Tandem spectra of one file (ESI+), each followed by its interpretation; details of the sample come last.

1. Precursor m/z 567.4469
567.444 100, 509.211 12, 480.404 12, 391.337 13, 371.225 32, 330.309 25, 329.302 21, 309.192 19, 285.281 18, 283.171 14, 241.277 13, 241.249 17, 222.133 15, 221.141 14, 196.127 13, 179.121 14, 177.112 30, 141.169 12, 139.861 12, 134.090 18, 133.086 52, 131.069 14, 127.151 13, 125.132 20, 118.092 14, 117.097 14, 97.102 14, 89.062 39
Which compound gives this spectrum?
Best ion formula, uncertain: C30H63O9+. Eluted at 7.3 min.

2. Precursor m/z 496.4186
496.421 72 (C26H58NO7+ precursor), 494.567 15, 483.218 6, 481.397 6, 481.271 6, 480.397 38, 479.396 100 (C26H55O7+), 479.341 8, 478.132 6, 476.992 6, 476.318 6, 455.306 7, 392.347 5, 347.277 6, 316.672 8, 284.176 8, 283.177 15 (C12H27O7+), 270.316 5 (C18H40N+), 197.119 5 (C11H17O3+), 195.133 5, 177.111 12, 162.914 7, 151.094 6, 143.071 6 (C7H11O3+), 134.072 6, 133.087 18, 98.104 7, 89.062 7
What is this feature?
C26H58NO7+; most likely C26H54O7 as [M+NH4]+. No structure assigned. This scan alone may not settle the call. Confidence 0.70. Eluted at 7.3 min.
Ranked candidates for C26H54O7 [M+NH4]+: 3,6,9,12,15,18-Hexaoxadotriacontan-1-ol, CCCCCCCCCCCCCCOCCOCCOCCOCCOCCOCCO (30%) | other (70%)

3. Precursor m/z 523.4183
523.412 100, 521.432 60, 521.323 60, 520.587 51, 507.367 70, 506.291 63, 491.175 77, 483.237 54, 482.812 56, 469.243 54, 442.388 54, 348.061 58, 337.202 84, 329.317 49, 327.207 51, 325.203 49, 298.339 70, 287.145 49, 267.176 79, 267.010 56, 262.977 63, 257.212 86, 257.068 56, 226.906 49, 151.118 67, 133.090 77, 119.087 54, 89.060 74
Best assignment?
The ion is C28H59O8+. This scan alone may not settle the call. Some main peaks are unassigned, so the spectrum may be mixed. Eluted at 7.3 min.

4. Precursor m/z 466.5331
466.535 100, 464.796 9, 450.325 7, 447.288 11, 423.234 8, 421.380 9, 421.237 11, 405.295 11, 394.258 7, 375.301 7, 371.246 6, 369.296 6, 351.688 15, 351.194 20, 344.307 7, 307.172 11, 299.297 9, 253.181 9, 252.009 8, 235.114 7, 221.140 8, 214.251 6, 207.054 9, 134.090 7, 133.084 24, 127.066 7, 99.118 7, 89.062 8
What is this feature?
Small ions: 99.118 C7H15+, 89.062 C4H9O2+. Commonly read as 89.062 (polyethylene glycol unit), though other structures fit. No formula scored well. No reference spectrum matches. Eluted at 7.4 min.

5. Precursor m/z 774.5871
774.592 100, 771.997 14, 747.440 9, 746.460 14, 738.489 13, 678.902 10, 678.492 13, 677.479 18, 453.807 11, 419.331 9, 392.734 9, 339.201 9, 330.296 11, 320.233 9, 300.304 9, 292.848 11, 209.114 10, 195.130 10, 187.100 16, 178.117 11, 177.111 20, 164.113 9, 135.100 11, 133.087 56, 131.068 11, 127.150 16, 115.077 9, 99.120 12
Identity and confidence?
Best ion formula, uncertain: C39H84NO13+. This scan alone may not settle the call. Eluted at 7.5 min.

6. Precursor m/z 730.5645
730.567 100 (C37H80NO12+ precursor), 727.565 8, 726.008 6, 714.536 12 (C36H76NO12+), 713.539 15 (C37H77O12+), 713.456 6, 686.462 8, 503.303 7 (C22H47O12+), 441.248 8, 357.336 7 (C22H45O3+), 343.321 12 (C21H43O3+), 332.181 8, 229.216 9 (C14H29O2+), 221.156 7 (C14H21O2+), 221.127 8, 212.254 6, 210.121 11, 207.817 7, 178.117 7, 177.112 20 (C8H17O4+), 160.866 6, 156.183 8, 155.181 8 (C11H23+), 133.085 28 (C6H13O3+), 125.132 8 (C9H17+), 104.106 8, 97.100 7 (C7H13+), 89.061 8 (C4H9O2+)
Annotation?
Best ion formula, uncertain: C37H80NO12+. This scan alone may not settle the call. Confidence 0.71. Eluted at 7.5 min.

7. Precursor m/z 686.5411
686.539 100 (C35H76NO11+ precursor), 684.184 3, 671.520 4, 670.515 8 (C34H72NO11+), 669.517 13 (C35H73O11+), 459.279 5 (C20H43O11+), 449.359 3, 421.241 3, 410.791 5, 371.231 4, 343.318 3 (C21H43O3+), 327.202 4 (C14H31O8+), 309.711 4, 300.296 5, 299.293 4 (C19H39O2+), 254.142 3, 221.139 4 (C10H21O5+), 177.115 5, 141.162 4 (C10H21+), 139.158 4, 133.086 10 (C6H13O3+), 133.043 4, 119.085 4 (C9H11+), 107.069 4 (C4H11O3+), 97.106 3, 95.086 4 (C7H11+), 89.060 10 (C4H9O2+), 87.041 4
Best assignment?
Best ion formula, uncertain: C35H76NO11+. Confidence 0.58. Eluted at 7.6 min.

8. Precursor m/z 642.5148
642.517 100 (C33H72NO10+ precursor), 626.491 9, 625.487 25 (C33H69O10+), 589.411 4, 462.258 4, 416.246 4 (C17H38NO10+), 415.259 6, 371.233 6, 358.342 4, 343.318 9 (C21H43O3+), 334.195 4, 300.308 6, 300.252 4 (C17H34NO3+), 297.017 4, 284.182 5, 267.177 6 (C19H23O+), 243.115 4, 237.134 6 (C10H21O6+), 221.139 6 (C10H21O5+), 177.110 19 (C8H17O4+), 153.164 4 (C11H21+), 134.082 8, 133.087 11 (C6H13O3+), 127.145 5, 117.092 5 (C6H13O2+), 113.126 4, 89.057 5, 83.082 5
Annotation?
Best ion formula, uncertain: C33H72NO10+. Confidence 0.58. Eluted at 7.6 min.

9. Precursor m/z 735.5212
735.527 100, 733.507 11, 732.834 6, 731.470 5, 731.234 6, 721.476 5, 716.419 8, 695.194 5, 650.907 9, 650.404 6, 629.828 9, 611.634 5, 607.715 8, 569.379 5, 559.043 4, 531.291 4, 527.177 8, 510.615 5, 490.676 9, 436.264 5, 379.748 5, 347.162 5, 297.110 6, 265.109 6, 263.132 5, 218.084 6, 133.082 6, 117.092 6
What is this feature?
Best ion formula, uncertain: C37H76NaO12+. This ion alone may not settle the call. Eluted at 7.6 min.

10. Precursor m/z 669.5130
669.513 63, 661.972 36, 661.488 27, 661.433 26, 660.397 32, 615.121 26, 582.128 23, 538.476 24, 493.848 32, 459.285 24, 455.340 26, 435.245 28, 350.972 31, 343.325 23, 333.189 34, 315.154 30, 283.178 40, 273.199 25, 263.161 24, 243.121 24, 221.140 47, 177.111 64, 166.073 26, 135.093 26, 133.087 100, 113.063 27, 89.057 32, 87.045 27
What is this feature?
Best ion formula, uncertain: C35H73O11+. Some main peaks are unassigned, so the spectrum may be mixed. Eluted at 7.6 min.

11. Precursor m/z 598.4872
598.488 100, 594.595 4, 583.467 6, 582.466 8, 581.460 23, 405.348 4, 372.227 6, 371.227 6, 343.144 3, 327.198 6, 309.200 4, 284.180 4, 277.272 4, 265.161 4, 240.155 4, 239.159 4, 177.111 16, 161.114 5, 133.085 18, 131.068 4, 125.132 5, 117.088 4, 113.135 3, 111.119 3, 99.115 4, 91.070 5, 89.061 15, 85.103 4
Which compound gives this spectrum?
Best ion formula, uncertain: C31H68NO9+. Eluted at 7.6 min.

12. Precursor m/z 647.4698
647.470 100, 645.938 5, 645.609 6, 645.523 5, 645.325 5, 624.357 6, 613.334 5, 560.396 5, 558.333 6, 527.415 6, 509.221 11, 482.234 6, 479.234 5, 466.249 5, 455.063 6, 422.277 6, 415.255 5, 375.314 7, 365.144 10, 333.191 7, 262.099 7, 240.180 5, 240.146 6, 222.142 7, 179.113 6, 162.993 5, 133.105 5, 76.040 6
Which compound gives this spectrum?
Best ion formula, uncertain: C33H68NaO10+. This ion alone may not settle the call. Eluted at 7.6 min.

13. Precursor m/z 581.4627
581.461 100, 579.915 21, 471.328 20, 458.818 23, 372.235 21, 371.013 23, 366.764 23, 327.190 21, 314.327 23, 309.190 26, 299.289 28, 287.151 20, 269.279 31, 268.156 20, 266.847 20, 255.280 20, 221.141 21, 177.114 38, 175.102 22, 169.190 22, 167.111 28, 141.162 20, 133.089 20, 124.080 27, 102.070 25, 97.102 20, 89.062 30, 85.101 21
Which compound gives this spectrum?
The ion is C31H65O9+. This scan alone may not settle the call. Some main peaks are unassigned, so the spectrum may be mixed. Eluted at 7.6 min.

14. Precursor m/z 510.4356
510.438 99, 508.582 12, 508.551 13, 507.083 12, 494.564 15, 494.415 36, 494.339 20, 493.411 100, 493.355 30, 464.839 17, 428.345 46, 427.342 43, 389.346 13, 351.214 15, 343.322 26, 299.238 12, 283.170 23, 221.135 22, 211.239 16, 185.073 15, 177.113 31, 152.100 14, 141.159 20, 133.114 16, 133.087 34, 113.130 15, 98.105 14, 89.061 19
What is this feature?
The ion is C27H60NO7+. This scan alone may not settle the call. Eluted at 7.7 min.

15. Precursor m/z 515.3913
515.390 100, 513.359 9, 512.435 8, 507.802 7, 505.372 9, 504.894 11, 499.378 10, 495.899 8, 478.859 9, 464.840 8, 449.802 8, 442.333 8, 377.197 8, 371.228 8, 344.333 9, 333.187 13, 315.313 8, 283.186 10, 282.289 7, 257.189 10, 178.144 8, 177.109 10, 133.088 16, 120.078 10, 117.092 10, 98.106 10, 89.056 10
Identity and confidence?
The ion is C27H56NaO7+. This ion alone may not settle the call. Eluted at 7.7 min.

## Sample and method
Species: Homo sapiens
Mass spectrometer: maXis
Sample: method: reverse phase C18, positive ESI, Maxis Impact II; clinical group: healthy; material: skin swab, upper back; time: Week 9
Project: Lululemon clothes study
Accession: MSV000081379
